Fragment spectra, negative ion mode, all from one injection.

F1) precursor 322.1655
LARGE, above 30% of base peak | 74.0236 [C2H4NO2-],100.0032 [C3H2NO3-],78.9578
MEDIUM, 5-30% | 163.1121 [C11H15O-],96.9683,264.1250,116.9272,150.0003,322.1650 [C17H24NO5- (precursor)],59.0127 [C2H3O2-],203.1419 [C14H19O-],96.9589,220.1331 [C13H18NO2-],171.1004 [C9H15O3-]
ID: C17H24NO5-; most likely C17H25NO5 as [M-H]-. No structure assigned.

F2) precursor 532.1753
LARGE, above 30% of base peak | 143.0452 [C5H7N2O3-],128.0347 [C5H6NO3-]
MEDIUM, 5-30% | 78.9579,306.0747,179.0458 [C8H7N2O3-],160.0066 [C5H6NO3S-],210.0883 [C11H14O4-•],99.0557 [C4H7N2O-],254.0752,74.0235 [C2H4NO2-],272.0892 [C7H18N3O6S-],96.9589 [HO4S-],116.9270,152.9946
ID: C25H30N3O8S-; most likely C25H31N3O8S as [M-H]-. No structure assigned. Likely class: Carboxylic acids and derivatives.
Structure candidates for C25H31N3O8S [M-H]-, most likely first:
COc1ccc2cc(C(CC(C)=O)SCC(NC(=O)CCC(N)C(=O)O)C(=O)NCC(=O)O)ccc2c1 (in silico), p=8%
CC1(C)CC(=O)C2=C(C1)Oc1ccccc1C2SCC(NC(=O)CCC(N)C(=O)O)C(=O)NCC(=O)O, p=4%
not listed, p=88%

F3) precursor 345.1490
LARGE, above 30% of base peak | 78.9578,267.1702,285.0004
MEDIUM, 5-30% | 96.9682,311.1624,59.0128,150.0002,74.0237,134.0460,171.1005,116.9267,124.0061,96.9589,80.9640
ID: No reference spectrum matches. Formula: undetermined. Low-mass fragments fit 134.0460 C5H4N5-, 74.0237 C2H4NO2-, 59.0128 C2H3O2-.

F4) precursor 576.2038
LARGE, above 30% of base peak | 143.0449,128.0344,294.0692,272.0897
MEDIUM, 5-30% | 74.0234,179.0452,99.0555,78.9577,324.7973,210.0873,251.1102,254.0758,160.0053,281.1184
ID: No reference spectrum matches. Formula: undetermined. Low-mass fragments fit 143.0449 C5H7N2O3-, 128.0344 C5H6NO3-, 99.0555 C4H7N2O-.

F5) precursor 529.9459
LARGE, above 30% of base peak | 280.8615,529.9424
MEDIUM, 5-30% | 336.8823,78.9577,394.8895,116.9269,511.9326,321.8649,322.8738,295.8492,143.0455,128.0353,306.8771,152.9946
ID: Reads as inorganic or metal-containing ion.

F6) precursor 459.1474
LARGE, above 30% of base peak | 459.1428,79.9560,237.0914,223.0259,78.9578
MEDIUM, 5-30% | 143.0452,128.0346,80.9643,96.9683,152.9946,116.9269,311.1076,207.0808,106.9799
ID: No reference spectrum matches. Formula: undetermined. Low-mass fragments fit 143.0452 C5H7N2O3-, 128.0346 C5H6NO3-.

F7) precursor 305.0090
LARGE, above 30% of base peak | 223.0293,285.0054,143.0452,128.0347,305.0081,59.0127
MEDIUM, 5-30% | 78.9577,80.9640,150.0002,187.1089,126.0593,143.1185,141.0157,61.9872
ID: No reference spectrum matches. Formula: undetermined. Low-mass fragments fit 143.0452 C5H7N2O3-, 128.0347 C5H6NO3-, 59.0127 C2H3O2-.

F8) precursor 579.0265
LARGE, above 30% of base peak | 78.9577 [O3P-],158.9250,111.0186 [C4H3N2O2-]
MEDIUM, 5-30% | 96.9681 [H2O4P-],143.0451 [C5H7N2O3-],402.9977,128.0344 [C5H6NO3-],152.9946 [C3H6O5P-],272.9581,323.0275,116.9270,254.9916,283.2622,179.0457
ID: Tentatively Uridine 5'-diphosphoglucuronic acid, O=C(O)C1OC(OP(=O)(O)OP(=O)(O)OCC2OC(n3ccc(=O)[nH]c3=O)C(O)C2O)C(O)C(O)C1O or a related isomer (C15H22N2O18P2, [M-H]-).
Structure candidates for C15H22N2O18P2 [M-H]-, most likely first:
Uridine 5'-diphosphoglucuronic acid, O=C(O)C1OC(OP(=O)(O)OP(=O)(O)OCC2OC(n3ccc(=O)[nH]c3=O)C(O)C2O)C(O)C(O)C1O, p=32%
O=C(OC1C(COP(=O)(O)OP(=O)(O)O)OC(n2ccc(=O)[nH]c2=O)C1O)C(=O)C(O)C(O)C(O)CO, p=9%
O=CC(O)C(O)C(O)C(O)C(=O)OP(=O)(OCC1OC(n2ccc(=O)[nH]c2=O)C(O)C1O)OP(=O)(O)O, p=7%
O=CC(O)C(O)C(O)C(OP(=O)(OCC1OC(n2ccc(=O)[nH]c2=O)C(O)C1O)OP(=O)(O)O)C(=O)O, p=3%
not listed, p=49%

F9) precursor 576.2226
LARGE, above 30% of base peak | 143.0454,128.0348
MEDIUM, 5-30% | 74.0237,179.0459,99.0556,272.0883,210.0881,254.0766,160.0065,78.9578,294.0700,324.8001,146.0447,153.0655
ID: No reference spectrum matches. Formula: undetermined. Low-mass fragments fit 143.0454 C5H7N2O3-, 128.0348 C5H6NO3-, 99.0556 C4H7N2O-, 74.0237 C2H4NO2-.

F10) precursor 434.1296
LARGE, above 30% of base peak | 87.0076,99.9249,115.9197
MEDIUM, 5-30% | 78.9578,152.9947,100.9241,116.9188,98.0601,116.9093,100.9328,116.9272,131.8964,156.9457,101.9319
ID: Best ion formula, uncertain: C17H24NO12-. Much of the strong signal is not assigned to this ion.

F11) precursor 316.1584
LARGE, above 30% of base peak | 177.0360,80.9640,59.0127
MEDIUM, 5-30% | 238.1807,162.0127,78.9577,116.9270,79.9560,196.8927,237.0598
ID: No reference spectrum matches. Ranked ion formulas (unconfirmed): C15H26NO4S- 0.29. Low-mass fragments fit 59.0127 C2H3O2-.

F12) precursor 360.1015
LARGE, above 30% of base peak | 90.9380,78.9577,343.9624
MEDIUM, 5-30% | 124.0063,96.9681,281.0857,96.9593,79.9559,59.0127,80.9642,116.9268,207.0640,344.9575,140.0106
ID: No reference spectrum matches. Formula: undetermined. Low-mass fragments fit 59.0127 C2H3O2-.

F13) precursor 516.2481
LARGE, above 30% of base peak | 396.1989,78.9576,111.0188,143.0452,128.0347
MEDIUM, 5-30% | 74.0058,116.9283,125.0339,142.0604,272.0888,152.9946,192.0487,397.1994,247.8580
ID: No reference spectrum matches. Formula: undetermined. Low-mass fragments fit 143.0452 C5H7N2O3-, 128.0347 C5H6NO3-, 111.0188 C4H3N2O2-.

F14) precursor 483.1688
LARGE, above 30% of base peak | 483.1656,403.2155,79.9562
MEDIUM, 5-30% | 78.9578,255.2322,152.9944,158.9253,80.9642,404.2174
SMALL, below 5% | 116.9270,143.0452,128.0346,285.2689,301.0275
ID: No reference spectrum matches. Formula: undetermined. Low-mass fragments fit 143.0452 C5H7N2O3-, 128.0346 C5H6NO3-.

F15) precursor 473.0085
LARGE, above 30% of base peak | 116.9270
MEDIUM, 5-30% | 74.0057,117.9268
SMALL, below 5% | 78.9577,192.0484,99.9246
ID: Reads as inorganic or metal-containing ion.

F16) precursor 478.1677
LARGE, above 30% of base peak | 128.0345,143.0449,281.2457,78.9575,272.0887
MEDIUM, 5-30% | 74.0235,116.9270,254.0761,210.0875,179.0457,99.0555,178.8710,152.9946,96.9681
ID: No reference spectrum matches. Ranked ion formulas (unconfirmed): C19H32N3O7S2- 0.11. Low-mass fragments fit 143.0449 C5H7N2O3-, 128.0345 C5H6NO3-, 99.0555 C4H7N2O-, 74.0235 C2H4NO2-.

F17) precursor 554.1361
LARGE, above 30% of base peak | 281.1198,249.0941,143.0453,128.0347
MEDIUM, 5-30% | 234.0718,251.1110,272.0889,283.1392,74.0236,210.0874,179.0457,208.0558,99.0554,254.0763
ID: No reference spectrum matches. Formula: undetermined. Low-mass fragments fit 143.0453 C5H7N2O3-, 128.0347 C5H6NO3-, 99.0554 C4H7N2O-, 74.0236 C2H4NO2-.

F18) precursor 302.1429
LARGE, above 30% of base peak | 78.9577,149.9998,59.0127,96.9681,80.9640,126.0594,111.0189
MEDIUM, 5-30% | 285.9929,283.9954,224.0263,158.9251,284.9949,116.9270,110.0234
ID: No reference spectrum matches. Formula: undetermined. Low-mass fragments fit 110.0234 C5H4NO2-, 59.0127 C2H3O2-.

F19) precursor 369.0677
LARGE, above 30% of base peak | 74.0059 [C2H4NS-],192.0489,78.9578 [CClO2-]
MEDIUM, 5-30% | 116.9271,59.0129 [C2H3O2-],96.9681 [CH2ClO3-],124.0063 [C2H6NO3S-],163.1121 [C11H15O-],281.1198,79.9560
SMALL, below 5% | 171.0596,249.0942 [C14H17O2S-],115.9196,80.9640
ID: [M+Cl]- of C16H18N2O4S; probably Penicillin G, CC1(C)SC2C(NC(=O)Cc3ccccc3)C(=O)N2C1C(=O)O or a near isomer. This ion alone may not settle the call.

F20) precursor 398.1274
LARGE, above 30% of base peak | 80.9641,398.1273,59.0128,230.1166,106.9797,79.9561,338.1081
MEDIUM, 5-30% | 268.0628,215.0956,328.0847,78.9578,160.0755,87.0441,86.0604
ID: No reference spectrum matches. Ranked ion formulas (unconfirmed): C18H24NO7S- 0.44. Low-mass fragments fit 87.0441 C4H7O2-, 86.0604 C4H8NO-, 59.0128 C2H3O2-.

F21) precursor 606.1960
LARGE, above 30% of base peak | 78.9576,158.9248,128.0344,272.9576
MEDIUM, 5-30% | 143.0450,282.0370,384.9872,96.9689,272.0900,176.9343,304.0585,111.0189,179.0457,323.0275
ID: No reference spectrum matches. Formula: undetermined. Low-mass fragments fit 143.0450 C5H7N2O3-, 128.0344 C5H6NO3-, 111.0189 C4H3N2O2-.

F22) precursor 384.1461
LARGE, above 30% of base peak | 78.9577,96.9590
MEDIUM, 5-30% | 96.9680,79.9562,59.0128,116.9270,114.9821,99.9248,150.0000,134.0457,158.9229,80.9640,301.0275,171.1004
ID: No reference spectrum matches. Formula: undetermined. Low-mass fragments fit 59.0128 C2H3O2-.

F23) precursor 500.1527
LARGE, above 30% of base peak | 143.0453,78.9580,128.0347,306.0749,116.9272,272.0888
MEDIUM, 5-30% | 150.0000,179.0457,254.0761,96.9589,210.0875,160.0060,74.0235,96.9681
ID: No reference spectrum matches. Formula: undetermined. Low-mass fragments fit 143.0453 C5H7N2O3-, 128.0347 C5H6NO3-, 74.0235 C2H4NO2-.

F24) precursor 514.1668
LARGE, above 30% of base peak | 143.0452 [C5H7N2O3-],128.0348 [C5H6NO3-],78.9578,113.0339 [C4H5N2O2-]
MEDIUM, 5-30% | 272.0874 [C10H14N3O6-],74.0237 [C2H4NO2-],179.0457 [C8H7N2O3-],116.9270,96.9681,99.0555 [C4H7N2O-],254.0761 [C10H12N3O5-],210.0875 [C9H12N3O3-],79.9560,169.0598 [C7H9N2O3-]
ID: Best ion formula, uncertain: C25H28N3O7S-. This ion alone may not settle the call.

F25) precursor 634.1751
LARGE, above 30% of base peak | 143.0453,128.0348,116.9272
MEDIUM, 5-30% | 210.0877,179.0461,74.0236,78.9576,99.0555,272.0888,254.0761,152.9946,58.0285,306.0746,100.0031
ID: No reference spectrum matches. Formula: undetermined. Low-mass fragments fit 143.0453 C5H7N2O3-, 128.0348 C5H6NO3-, 100.0031 C3H2NO3-, 99.0555 C4H7N2O-, 74.0236 C2H4NO2-.

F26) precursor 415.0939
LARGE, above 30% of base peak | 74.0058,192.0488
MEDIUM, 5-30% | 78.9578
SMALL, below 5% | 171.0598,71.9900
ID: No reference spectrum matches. Ranked ion formulas (unconfirmed): C18H18F3N2O4S- 0.12.

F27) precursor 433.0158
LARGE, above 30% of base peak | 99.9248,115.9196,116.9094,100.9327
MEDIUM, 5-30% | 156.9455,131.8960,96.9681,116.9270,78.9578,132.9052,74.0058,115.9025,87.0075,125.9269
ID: Reads as inorganic or metal-containing ion.

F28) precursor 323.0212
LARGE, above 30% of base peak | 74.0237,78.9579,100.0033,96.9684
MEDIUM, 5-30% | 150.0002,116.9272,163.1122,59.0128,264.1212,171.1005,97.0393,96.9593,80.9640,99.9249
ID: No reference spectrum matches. Formula: undetermined. Low-mass fragments fit 100.0033 C3H2NO3-, 97.0393 C4H5N2O-, 74.0237 C2H4NO2-, 59.0128 C2H3O2-.

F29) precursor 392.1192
LARGE, above 30% of base peak | 87.0076 [C3H3O3-],74.0058,192.0490 [C6H10NO6-]
MEDIUM, 5-30% | 78.9578,193.0499 [C10H9O4-],98.0599 [C5H8NO-],116.9274,59.0128 [C2H3O2-],170.0464
SMALL, below 5% | 96.9681,80.9640,171.0596,75.0089,96.9589
ID: C15H22NO11-; most likely C15H23NO11 as [M-H]-. No structure assigned.
Structure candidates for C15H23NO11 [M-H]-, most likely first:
CC(=O)NC1C(O)CC(O)(C(=O)O)OC1C(O)C(COC(C)=O)OC(C)=O, p=8%
CC(=O)NC1C(O)CC(O)(C(=O)O)OC1C(OC(C)=O)C(O)COC(C)=O, p=7%
not listed, p=85%

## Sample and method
Source given for the study: Rattus norvegicus
Mass spectrometer: Thermo Q Exactive HF-X Orbitrap
Preparation in this study: Cells washed with PBS, quenched in methanol, extracted with methanol:water 4:1 by freeze-thaw, reconstituted in methanol:water 7:3. HSS T3 reversed-phase UPLC, Q Exactive HF-X, positive and negative ESI, full scan m/z 75-1000 with data-dependent MS2.
Sample metadata: method: negative ion mode, reversed phase HSS T3; material: Rat H9C2 cell line; chromatography: Reversed phase; ACQUITY UPLC HSS T3 (100 x 2.1mm,1.8um)
Dataset: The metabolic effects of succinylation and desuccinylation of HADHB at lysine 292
